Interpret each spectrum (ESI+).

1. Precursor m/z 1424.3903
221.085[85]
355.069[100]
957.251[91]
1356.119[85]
Reads as siloxane background ion. This scan alone may not settle the call. Estimated probability 0.93. RT = 20.6 min Collision energy 30.

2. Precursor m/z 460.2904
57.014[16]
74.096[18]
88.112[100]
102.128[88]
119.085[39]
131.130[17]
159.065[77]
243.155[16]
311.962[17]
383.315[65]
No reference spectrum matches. Ranked ion formulas (unconfirmed): C23H42NO8+ (score 0.70, explains 68%). If C23H42NO8+: fragment formulas: 159.065 C7H11O4+, 119.085 C9H11+. The spectrum may be mixed. RT = 20.6 min Collision energy 30.

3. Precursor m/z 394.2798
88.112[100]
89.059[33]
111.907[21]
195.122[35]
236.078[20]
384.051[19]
Best ion formula, uncertain: C19H40NO7+. Estimated probability 0.66. RT = 20.6 min Collision energy 30.
Fragment ions: m/z 88.112 C5H14N+; m/z 89.059 C4H9O2+; m/z 195.122 C8H19O5+ (C11H21NO2 lost)

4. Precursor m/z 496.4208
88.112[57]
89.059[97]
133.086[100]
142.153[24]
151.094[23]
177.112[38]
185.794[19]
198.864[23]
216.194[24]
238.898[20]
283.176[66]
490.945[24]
Best ion formula, uncertain: C26H58NO7+. This scan alone may not settle the call. Estimated probability 0.90. RT = 20.6 min Collision energy 30.

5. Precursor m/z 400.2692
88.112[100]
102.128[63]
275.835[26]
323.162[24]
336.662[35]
Best ion formula, uncertain: C21H38NO6+. Estimated probability 0.76. RT = 20.6 min Collision energy 30.
Fragment ions: m/z 88.112 C5H14N+; m/z 102.128 C6H16N+

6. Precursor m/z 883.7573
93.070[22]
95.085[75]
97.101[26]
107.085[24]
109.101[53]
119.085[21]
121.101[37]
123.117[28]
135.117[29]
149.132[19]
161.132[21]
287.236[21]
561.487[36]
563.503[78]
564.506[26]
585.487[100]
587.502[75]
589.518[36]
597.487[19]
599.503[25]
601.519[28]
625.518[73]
Best ion formula, uncertain: C56H100NO6+. RT = 20.6 min Collision energy 30.

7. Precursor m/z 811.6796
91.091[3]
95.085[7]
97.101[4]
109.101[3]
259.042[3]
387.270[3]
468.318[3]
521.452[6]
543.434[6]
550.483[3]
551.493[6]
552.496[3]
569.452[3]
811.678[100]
Best ion formula, uncertain: C50H92NaO6+. This scan alone may not settle the call. RT = 20.6 min Collision energy 30.

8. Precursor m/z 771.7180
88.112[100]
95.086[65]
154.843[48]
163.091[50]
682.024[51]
Best ion formula, uncertain: C46H95N2O6+. This ion alone may not settle the call. Estimated probability 0.80. RT = 20.6 min Collision energy 30.
Fragment ions: m/z 88.112 C5H14N+; m/z 95.086 C7H11+

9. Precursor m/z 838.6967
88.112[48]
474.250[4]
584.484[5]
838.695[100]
Composition C52H94NaO6+; not identified further. The selected precursor is its M+1 isotope peak. The spectrum may be mixed. RT = 20.6 min Collision energy 30.

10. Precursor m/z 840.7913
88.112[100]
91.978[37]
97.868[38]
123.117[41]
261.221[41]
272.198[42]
Best ion formula, uncertain: C52H104NO6+. The selected precursor is its M+2 isotope peak. Estimated probability 0.75. RT = 20.6 min Collision energy 30.

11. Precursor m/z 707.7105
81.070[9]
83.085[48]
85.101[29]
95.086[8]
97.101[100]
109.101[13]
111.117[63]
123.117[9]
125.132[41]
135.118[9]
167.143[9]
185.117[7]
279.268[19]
Composition C46H92NO3+; not identified further. The selected precursor is its M+1 isotope peak. Estimated probability 0.96. RT = 20.7 min Collision energy 30.

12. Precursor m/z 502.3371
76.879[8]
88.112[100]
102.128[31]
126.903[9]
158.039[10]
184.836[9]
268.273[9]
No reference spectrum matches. Ranked ion formulas (unconfirmed): C26H48NO8+ (score 0.27, explains 51%). Fragments with one fitting formula: 102.128 C6H16N+, 88.112 C5H14N+. RT = 20.7 min Collision energy 30.

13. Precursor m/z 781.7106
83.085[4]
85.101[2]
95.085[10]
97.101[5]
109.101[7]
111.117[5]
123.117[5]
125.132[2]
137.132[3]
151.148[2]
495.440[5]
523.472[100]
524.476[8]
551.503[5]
Best ion formula, uncertain: C48H94NO6+. RT = 20.7 min Collision energy 30.

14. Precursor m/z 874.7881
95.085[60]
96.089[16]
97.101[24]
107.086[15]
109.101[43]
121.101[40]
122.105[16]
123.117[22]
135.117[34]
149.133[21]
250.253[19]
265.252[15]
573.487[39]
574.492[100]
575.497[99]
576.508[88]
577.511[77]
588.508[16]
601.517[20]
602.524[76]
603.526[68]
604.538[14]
Composition C55H104NO6+; not identified further. RT = 20.7 min Collision energy 30.

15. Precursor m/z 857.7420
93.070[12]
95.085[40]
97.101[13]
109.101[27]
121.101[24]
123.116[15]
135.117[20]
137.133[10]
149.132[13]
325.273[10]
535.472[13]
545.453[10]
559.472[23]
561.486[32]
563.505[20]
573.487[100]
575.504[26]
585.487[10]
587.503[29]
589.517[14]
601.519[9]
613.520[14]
Best ion formula, uncertain: C54H98NO6+. The selected precursor is its M+1 isotope peak. Estimated probability 0.74. RT = 20.7 min Collision energy 30.

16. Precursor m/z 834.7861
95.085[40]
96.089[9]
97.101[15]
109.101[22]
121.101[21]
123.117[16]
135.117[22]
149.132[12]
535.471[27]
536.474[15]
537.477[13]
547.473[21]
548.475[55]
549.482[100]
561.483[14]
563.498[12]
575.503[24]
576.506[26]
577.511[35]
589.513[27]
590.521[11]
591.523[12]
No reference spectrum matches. No formula scored well. Fragments with one fitting formula: 149.132 C11H17+, 135.117 C10H15+, 123.117 C9H15+, 121.101 C9H13+, 109.101 C8H13+, 97.101 C7H13+, 95.085 C7H11+. RT = 20.7 min Collision energy 30.

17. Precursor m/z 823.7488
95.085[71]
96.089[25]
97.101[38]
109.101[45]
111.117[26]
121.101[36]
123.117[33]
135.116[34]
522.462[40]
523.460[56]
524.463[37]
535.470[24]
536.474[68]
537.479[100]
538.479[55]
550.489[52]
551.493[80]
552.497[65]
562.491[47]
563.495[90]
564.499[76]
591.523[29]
Composition C50H99N2O6+; not identified further. This ion alone may not settle the call. Estimated probability 0.98. RT = 20.7 min Collision energy 30.
Fragment ions: m/z 95.085 C7H11+; m/z 97.101 C7H13+; m/z 109.101 C8H13+; m/z 111.117 C8H15+; m/z 121.101 C9H13+; m/z 123.117 C9H15+; m/z 135.116 C10H15+; m/z 535.470 C34H63O4+; m/z 552.497 C34H66NO4+; m/z 564.499 C35H66NO4+

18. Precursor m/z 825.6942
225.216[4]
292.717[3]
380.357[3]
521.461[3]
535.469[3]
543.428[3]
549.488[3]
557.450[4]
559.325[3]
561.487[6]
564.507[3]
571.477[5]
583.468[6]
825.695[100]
Best ion formula, uncertain: C51H94NaO6+. RT = 20.7 min Collision energy 30.

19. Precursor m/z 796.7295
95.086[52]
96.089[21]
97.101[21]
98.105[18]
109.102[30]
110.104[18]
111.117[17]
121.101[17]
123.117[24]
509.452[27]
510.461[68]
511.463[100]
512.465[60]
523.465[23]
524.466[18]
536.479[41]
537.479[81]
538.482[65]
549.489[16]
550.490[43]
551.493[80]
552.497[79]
Best ion formula, uncertain: C49H96NO6+. The selected precursor is its M+2 isotope peak. RT = 20.7 min Collision energy 30.

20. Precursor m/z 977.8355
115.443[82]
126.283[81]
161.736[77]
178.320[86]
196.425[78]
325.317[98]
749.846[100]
Best ion formula, uncertain: C63H110NO6+. The selected precursor is its M+1 isotope peak. RT = 20.7 min Collision energy 30.

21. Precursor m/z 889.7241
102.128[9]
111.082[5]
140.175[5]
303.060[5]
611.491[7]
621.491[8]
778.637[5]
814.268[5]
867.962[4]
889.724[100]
Composition C56H98NaO6+; not identified further. This ion alone may not settle the call. The spectrum may be mixed. RT = 20.7 min Collision energy 30.

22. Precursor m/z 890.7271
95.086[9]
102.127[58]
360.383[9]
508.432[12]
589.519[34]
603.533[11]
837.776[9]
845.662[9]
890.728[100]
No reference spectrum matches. No formula scored well. Fragments with one fitting formula: 102.127 C6H16N+, 95.086 C7H11+. The spectrum may be mixed. RT = 20.7 min Collision energy 30.

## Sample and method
Mass spectrometer: Thermo Orbitrap ID-X Tribrid
Method: positive mode lipidomics, C18
Run type: pooled QC
Run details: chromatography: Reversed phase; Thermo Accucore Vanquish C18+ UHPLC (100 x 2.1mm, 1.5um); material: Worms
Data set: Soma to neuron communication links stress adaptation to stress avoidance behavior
